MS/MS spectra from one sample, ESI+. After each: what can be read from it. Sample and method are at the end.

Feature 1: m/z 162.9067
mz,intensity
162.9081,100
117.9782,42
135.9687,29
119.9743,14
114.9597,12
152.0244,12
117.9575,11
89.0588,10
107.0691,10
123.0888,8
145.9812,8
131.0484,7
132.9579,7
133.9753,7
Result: Unassigned. RT 675 s.

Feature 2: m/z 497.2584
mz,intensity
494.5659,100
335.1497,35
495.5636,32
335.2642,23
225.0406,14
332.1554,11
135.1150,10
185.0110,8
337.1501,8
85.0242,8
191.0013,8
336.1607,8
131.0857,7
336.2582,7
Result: Low-mass fragments fit 131.0857 C10H11+. RT 672 s.

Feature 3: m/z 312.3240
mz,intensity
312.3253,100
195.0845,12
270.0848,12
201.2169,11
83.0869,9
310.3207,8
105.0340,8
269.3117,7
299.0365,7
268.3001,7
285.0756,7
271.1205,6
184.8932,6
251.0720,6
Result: Ion formula probably C20H42NO+. This scan alone may not settle the call. RT 678 s.

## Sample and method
Organism: Citrus sinensis
Acquired on: maXis 4G
Preparation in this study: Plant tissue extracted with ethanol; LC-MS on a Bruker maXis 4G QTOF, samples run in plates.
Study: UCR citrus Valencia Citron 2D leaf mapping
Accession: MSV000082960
